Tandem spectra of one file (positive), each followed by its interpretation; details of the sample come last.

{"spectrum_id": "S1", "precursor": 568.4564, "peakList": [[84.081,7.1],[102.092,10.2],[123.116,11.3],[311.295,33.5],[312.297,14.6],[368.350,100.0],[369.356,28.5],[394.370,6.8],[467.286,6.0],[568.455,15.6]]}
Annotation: Best ion formula, uncertain: C33H62NO6+. A better scan would help confirm this. RT = 7.6 min

{"spectrum_id": "S2", "precursor": 479.3490, "peakList": [[159.117,30.5,"C12H15+"],[177.163,36.9,"C13H21+"],[201.164,22.2,"C15H21+"],[215.174,20.2],[219.174,21.4,"C15H23O+"],[245.193,35.6],[285.225,21.4],[421.346,28.0,"C30H45O+ (loss of H3NaO2)"],[439.361,51.4],[479.351,100.0,"C30H48NaO3+ (precursor)"]]}
Annotation: Best ion formula, uncertain: C30H48NaO3+. A better scan would help confirm this. Confidence 0.75. RT = 7.4 min

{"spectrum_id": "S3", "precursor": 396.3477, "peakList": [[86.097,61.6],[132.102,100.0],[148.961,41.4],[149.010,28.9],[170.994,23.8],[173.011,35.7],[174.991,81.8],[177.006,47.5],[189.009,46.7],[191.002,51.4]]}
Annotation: Best ion formula, uncertain: C24H46NO3+. Much of the strong signal is not assigned to this ion. RT = 8.3 min

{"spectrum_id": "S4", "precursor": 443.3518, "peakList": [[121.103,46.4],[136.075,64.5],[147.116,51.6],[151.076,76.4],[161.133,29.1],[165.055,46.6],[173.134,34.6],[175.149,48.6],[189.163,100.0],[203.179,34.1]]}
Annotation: Likely formula C29H46O3 ([M+H]+, ion C29H47O3+). RT = 7.7 min

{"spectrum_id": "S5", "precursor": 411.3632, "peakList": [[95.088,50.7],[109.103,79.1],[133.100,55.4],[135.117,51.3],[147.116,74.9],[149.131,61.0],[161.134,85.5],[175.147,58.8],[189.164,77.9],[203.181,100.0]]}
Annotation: Composition C29H47O+; not identified further. A better scan would help confirm this. RT = 8.1 min

{"spectrum_id": "S6", "precursor": 637.3063, "peakList": [[147.118,8.8,"C11H15+"],[337.025,34.3,"C18H10O5P+"],[393.087,42.5,"C15H23O8P2+"],[469.119,8.2,"C21H27O8P2+ (loss of C12H24)"],[525.182,44.3,"C25H35O8P2+ (loss of C8H16)"],[526.185,12.5],[581.245,100.0,"C29H43O8P2+ (loss of C4H8)"],[582.246,35.8],[583.253,6.9],[637.307,29.2,"C33H51O8P2+ (precursor)"]]}
Annotation: Best ion formula, uncertain: C33H51O8P2+. Confidence 0.58. RT = 8.1 min.
Possible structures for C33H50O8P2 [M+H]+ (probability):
  CC(C)(C)c1ccc(OP2(=O)OCC3(CO2)COP(=O)(Oc2ccc(C(C)(C)C)cc2C(C)(C)C)OC3)c(C(C)(C)C)c1 (47%)
  none of these (53%)

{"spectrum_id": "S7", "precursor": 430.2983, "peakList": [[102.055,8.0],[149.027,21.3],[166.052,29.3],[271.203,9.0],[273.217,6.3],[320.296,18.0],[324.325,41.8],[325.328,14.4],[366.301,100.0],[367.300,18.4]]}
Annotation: Likely formula C23H43NO4S ([M+H]+, ion C23H44NO4S+). RT = 7.1 min

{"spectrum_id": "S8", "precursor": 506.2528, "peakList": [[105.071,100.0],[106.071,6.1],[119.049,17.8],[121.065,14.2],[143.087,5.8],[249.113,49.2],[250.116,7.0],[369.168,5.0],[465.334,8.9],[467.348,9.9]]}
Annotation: By mass alone: 121.065 C8H9O+, 105.071 C8H9+. RT = 7.5 min

{"spectrum_id": "S9", "precursor": 394.3321, "peakList": [[95.083,8.4],[110.061,10.0],[112.075,5.8,"C6H10NO+"],[128.071,44.9,"C6H10NO2+"],[140.071,79.1,"C7H10NO2+"],[166.087,15.4],[316.296,13.2],[366.341,5.9],[376.319,18.1],[394.329,100.0,"C24H44NO3+ (precursor)"]]}
Annotation: Composition C24H44NO3+; not identified further. A better scan would help confirm this. Confidence 0.97. RT = 8.5 min

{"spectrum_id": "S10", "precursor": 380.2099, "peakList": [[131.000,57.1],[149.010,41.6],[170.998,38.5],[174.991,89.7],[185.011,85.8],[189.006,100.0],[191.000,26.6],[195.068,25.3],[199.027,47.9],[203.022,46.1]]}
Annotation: Reads as metal adduct ion. Confidence 0.60. RT = 8.3 min

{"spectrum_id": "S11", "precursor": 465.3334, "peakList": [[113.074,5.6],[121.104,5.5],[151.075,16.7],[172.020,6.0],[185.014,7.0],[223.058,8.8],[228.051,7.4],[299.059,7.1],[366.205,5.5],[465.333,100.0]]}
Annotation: Best ion formula, uncertain: C29H46NaO3+. A better scan would help confirm this. RT = 7.7 min

{"spectrum_id": "S12", "precursor": 402.2996, "peakList": [[107.087,9.0],[117.963,9.9],[120.081,100.0,"C8H10N+"],[121.083,14.6],[131.048,5.0],[131.086,5.5,"C10H11+"],[149.058,5.5],[161.130,8.3],[166.086,34.1,"C9H12NO2+"],[402.304,9.9,"C25H40NO3+ (precursor)"]]}
Annotation: Likely the lipid FA 16:1 amide of phenylalanine (C25H39NO3, [M+H]+). Confidence 0.76. RT = 7.7 min

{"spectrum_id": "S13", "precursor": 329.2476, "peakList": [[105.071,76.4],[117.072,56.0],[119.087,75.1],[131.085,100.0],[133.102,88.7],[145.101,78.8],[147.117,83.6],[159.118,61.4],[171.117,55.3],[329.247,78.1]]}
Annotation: Composition C22H33O2+; not identified further. RT = 7.8 min

{"spectrum_id": "S14", "precursor": 412.2877, "peakList": [[91.055,6.9,"C7H7+"],[95.085,6.6],[102.056,10.2,"C4H8NO2+"],[104.053,66.7,"C4H10NS+"],[133.031,87.8,"C5H9O2S+"],[134.035,7.5],[150.058,100.0,"C5H12NO2S+"],[318.283,13.6],[364.284,54.4,"C22H38NO3+ (loss of CH4S)"],[365.285,12.8]]}
Annotation: Tentatively the lipid FA 18:2 amide of methionine (C23H41NO3S, [M+H]+). Confidence 0.60. RT = 7.6 min

{"spectrum_id": "S15", "precursor": 457.3308, "peakList": [[121.101,47.1,"C9H13+"],[147.116,42.4,"C11H15+"],[159.116,39.2,"C12H15+"],[177.164,100.0,"C13H21+"],[189.165,41.5],[199.146,65.6],[231.135,38.2],[245.154,60.7,"C16H21O2+"],[439.317,36.8],[455.331,56.2]]}
Annotation: Likely formula C29H44O4 ([M+H]+, ion C29H45O4+). Confidence 0.79. RT = 7.2 min

{"spectrum_id": "S16", "precursor": 441.3723, "peakList": [[95.087,55.4],[135.117,68.0,"C10H15+"],[147.117,52.5,"C11H15+"],[149.133,49.3,"C11H17+"],[161.132,69.1,"C12H17+"],[163.148,89.7,"C12H19+"],[203.181,100.0],[215.179,66.2,"C16H23+"],[229.196,82.7,"C17H25+"],[423.362,53.1,"C30H47O+ (loss of H2O)"]]}
Annotation: Composition C30H49O2+; not identified further. Likely class: Prenol lipids. Confidence 1.00. RT = 7.3 min

{"spectrum_id": "S17", "precursor": 404.3162, "peakList": [[120.081,100.0,"C8H10N+"],[121.085,15.3],[131.052,2.9],[132.984,3.4],[149.061,8.9],[166.087,18.6,"C9H12NO2+"],[167.092,4.1],[181.947,3.1],[184.896,3.0],[345.208,4.1]]}
Annotation: Likely Phe-C16:0, CCCCCCCCCCCCCCCC(=O)NC(Cc1ccccc1)C(=O)O or a close isomer (C25H41NO3, [M+H]+). A better scan would help confirm this. Confidence 0.71. RT = 8.2 min.
Possible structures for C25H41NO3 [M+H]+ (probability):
  Phe-C16:0, CCCCCCCCCCCCCCCC(=O)NC(Cc1ccccc1)C(=O)O (42%)
  none of these (58%)

{"spectrum_id": "S18", "precursor": 480.3456, "peakList": [[104.106,25.9,"C5H14NO+"],[125.000,27.9,"C2H6O4P+"],[165.091,9.9,"C10H13O2+"],[181.027,46.4,"C5H10O5P+"],[184.074,76.3,"C5H15NO4P+"],[185.083,7.1],[240.098,29.5],[279.230,7.0],[414.304,9.6],[480.344,100.0,"C24H51NO6P+ (precursor)"]]}
Annotation: Likely formula C24H50NO6P ([M+H]+, ion C24H51NO6P+). Likely class: Glycerophospholipids. Confidence 0.77. RT = 6.9 min

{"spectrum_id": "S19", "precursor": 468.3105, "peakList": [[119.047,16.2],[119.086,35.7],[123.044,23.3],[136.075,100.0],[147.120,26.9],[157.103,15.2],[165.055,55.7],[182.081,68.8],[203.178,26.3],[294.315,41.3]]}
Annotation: Composition C29H42NO4+; not identified further. A better scan would help confirm this. RT = 7.3 min

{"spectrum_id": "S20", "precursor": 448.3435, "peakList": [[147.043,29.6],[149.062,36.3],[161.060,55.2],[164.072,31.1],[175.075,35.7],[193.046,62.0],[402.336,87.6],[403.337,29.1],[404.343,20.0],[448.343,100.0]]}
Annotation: Best ion formula, uncertain: C27H46NO4+. A better scan would help confirm this. RT = 7.0 min

{"spectrum_id": "S21", "precursor": 394.3318, "peakList": [[86.098,53.9],[93.071,10.1],[95.086,18.5,"C7H11+"],[109.100,10.3,"C8H13+"],[132.102,100.0,"C6H14NO2+"],[133.104,14.7],[135.116,7.8],[147.118,6.7,"C11H15+"],[161.134,7.9],[348.325,8.4,"C23H42NO+ (loss of CH2O2)"]]}
Annotation: Likely the lipid FA 18:2 amide of leucine (C24H43NO3, [M+H]+). A better scan would help confirm this. Confidence 0.71. RT = 7.9 min

{"spectrum_id": "S22", "precursor": 440.3487, "peakList": [[113.071,53.8,"C5H9N2O+"],[119.087,22.3],[121.102,32.3,"C9H13+"],[135.118,23.2],[136.076,27.1,"C8H10NO+"],[159.077,100.0,"C6H11N2O3+"],[159.114,37.4],[165.055,21.9,"C9H9O3+"],[175.149,23.9,"C13H19+"],[201.163,27.9,"C15H21+"]]}
Annotation: Likely formula C24H45N3O4 ([M+H]+, ion C24H46N3O4+). Likely class: Carboxylic acids and derivatives. Confidence 0.73. RT = 7.0 min

{"spectrum_id": "S23", "precursor": 457.3679, "peakList": [[135.116,9.3,"C10H15+"],[161.132,10.2,"C12H17+"],[163.149,12.1,"C12H19+"],[175.149,9.5],[189.164,32.0,"C14H21+"],[191.180,55.8,"C14H23+"],[203.180,100.0,"C15H23+"],[204.183,16.1],[217.196,9.6,"C16H25+"],[249.186,13.2]]}
Annotation: [M+H]+ of C30H48O3; a weak lead is Oleanolic acid, CC1(C)CCC2(C(=O)O)CCC3(C)C(=CCC4C5(C)CCC(O)C(C)(C)C5CCC43C)C2C1 or something close to it. Likely class: Prenol lipids. Confidence 0.69. RT = 7.6 min.
Possible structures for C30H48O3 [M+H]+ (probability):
  Oleanolic acid, CC1(C)CCC2(C(=O)O)CCC3(C)C(=CCC4C5(C)CCC(O)C(C)(C)C5CCC43C)C2C1 (21%)
  Ursolic acid, CC1CCC2(C(=O)O)CCC3(C)C(=CCC4C5(C)CCC(O)C(C)(C)C5CCC43C)C2C1C (12%)
  Katonic acid, CC1(C(=O)O)CCC2(C)CCC3(C)C(=CCC4C5(C)CCC(O)C(C)(C)C5CCC43C)C2C1 (7%)
  Ursolic acid (Malol), CC1CC(C(=O)O)C2CCC3(C)C(=CCC4C5(C)CCC(O)C(C)(C)C5CCC43C)C2C1C (5%)
  Oleanolic Acid (Caryophyllin), CC1(C)CC(C(=O)O)C2CCC3(C)C(=CCC4C5(C)CCC(O)C(C)(C)C5CCC43C)C2C1 (5%)
  none of these (50%)

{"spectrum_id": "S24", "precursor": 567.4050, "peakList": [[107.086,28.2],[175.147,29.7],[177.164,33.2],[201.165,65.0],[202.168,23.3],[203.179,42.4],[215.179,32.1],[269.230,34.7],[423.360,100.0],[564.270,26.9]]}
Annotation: Best ion formula, uncertain: C36H55O5+. A better scan would help confirm this. RT = 7.8 min

{"spectrum_id": "S25", "precursor": 454.3313, "peakList": [[107.079,11.7],[119.090,11.2],[120.080,100.0,"C8H10N+"],[131.086,9.4,"C10H11+"],[149.135,13.4],[166.090,35.6],[173.132,9.4,"C13H17+"],[203.180,38.9,"C15H23+"],[205.157,10.5],[229.199,10.9]]}
Annotation: Likely formula C29H43NO3 ([M+H]+, ion C29H44NO3+). Confidence 0.79. RT = 8.1 min

{"spectrum_id": "S26", "precursor": 489.2272, "peakList": [[105.070,100.0,"C8H9+"],[106.073,6.5],[119.048,16.8],[121.064,5.5,"C8H9O+"],[137.057,5.7],[151.098,4.5],[186.946,4.6],[193.083,4.1],[249.110,14.1],[335.390,4.3]]}
Annotation: Best ion formula, uncertain: C30H33O6+. Another ion of the same compound would help confirm this. Confidence 0.60. RT = 7.5 min

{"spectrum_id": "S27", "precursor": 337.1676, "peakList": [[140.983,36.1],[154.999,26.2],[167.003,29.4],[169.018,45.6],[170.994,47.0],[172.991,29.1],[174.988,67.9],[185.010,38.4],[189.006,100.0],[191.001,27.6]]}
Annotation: Reads as metal adduct ion. Confidence 0.71. RT = 7.9 min

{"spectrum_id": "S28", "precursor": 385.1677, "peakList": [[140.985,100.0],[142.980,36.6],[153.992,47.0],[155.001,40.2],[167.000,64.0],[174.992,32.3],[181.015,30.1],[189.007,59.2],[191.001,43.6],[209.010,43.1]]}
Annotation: Reads as metal adduct ion. Confidence 0.65. RT = 7.8 min

{"spectrum_id": "S29", "precursor": 281.2474, "peakList": [[91.056,44.4],[95.086,100.0,"C7H11+ (loss of C11H22O2)"],[105.070,56.5,"C8H9+ (loss of C10H24O2)"],[107.086,90.4,"C8H11+ (loss of C10H22O2)"],[109.101,61.1,"C8H13+ (loss of C10H20O2)"],[119.087,67.9],[121.101,59.0,"C9H13+ (loss of C9H20O2)"],[133.102,59.8,"C10H13+ (loss of C8H20O2)"],[147.117,74.2,"C11H15+ (loss of C7H18O2)"],[175.147,39.8]]}
Annotation: Composition C18H33O2+; not identified further. Likely class: Fatty Acyls. A better scan would help confirm this. Confidence 0.98. RT = 7.9 min

{"spectrum_id": "S30", "precursor": 466.3293, "peakList": [[98.983,7.3],[136.077,7.1],[165.057,5.2],[175.145,5.9],[204.065,4.7],[294.316,100.0,"C20H40N+ (loss of C3H9O6P)"],[295.317,18.5],[312.324,19.0],[392.295,9.7],[466.333,11.7,"C23H49NO6P+ (precursor)"]]}
Annotation: Likely the lipid LPE O-18:1 (C23H48NO6P, [M+H]+). Confidence 0.76. RT = 7.3 min

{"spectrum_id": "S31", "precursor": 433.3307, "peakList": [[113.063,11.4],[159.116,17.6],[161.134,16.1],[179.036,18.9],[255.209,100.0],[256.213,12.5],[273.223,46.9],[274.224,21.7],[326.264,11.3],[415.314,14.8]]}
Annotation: Composition C27H45O4+; not identified further. RT = 7.0 min

{"spectrum_id": "S32", "precursor": 426.3001, "peakList": [[103.059,14.1],[109.102,16.1,"C8H13+"],[120.082,100.0,"C8H10N+"],[123.117,13.4,"C9H15+"],[133.098,13.0],[159.118,14.4],[166.086,24.2,"C9H12NO2+"],[187.150,18.1],[201.127,13.1,"C14H17O+"],[213.162,13.0]]}
Annotation: Likely the lipid FA 18:3 amide of phenylalanine (C27H39NO3, [M+H]+). Confidence 0.76. RT = 7.6 min

{"spectrum_id": "S33", "precursor": 368.3174, "peakList": [[112.076,9.3,"C6H10NO+"],[128.072,32.9],[129.054,8.4,"C6H9O3+"],[140.071,100.0,"C7H10NO2+"],[240.268,20.7,"C16H34N+ (loss of C6H8O3)"],[251.078,17.3],[252.087,22.4],[350.310,23.6],[351.309,9.4],[368.315,77.9,"C22H42NO3+ (precursor)"]]}
Annotation: Best ion formula, uncertain: C22H42NO3+. A better scan would help confirm this. Confidence 0.75. RT = 8.4 min.
Possible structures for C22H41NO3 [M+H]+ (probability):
  3-O-acetylspectaline, CC(=O)CCCCCCCCCCCCC1CCC(OC(C)=O)C(C)N1 (11%)
  none of these (89%)

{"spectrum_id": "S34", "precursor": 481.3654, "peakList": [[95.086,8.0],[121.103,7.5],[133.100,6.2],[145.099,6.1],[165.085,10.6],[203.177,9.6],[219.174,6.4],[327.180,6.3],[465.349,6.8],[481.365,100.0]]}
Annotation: Composition C30H50NaO3+; not identified further. A better scan would help confirm this. RT = 7.3 min

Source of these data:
Organism or sample type: Mus musculus
MS platform: impact
Sample metadata: method: C18 RP-UHPLC, Bruker Maxis Impact, positive ESI; health: healthy; extract: methanol-water (1:1); material: caecum tissue
Dataset: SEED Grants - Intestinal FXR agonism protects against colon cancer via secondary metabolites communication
Tags: SEED Grants, Mouse, GNPS, Metabolomics
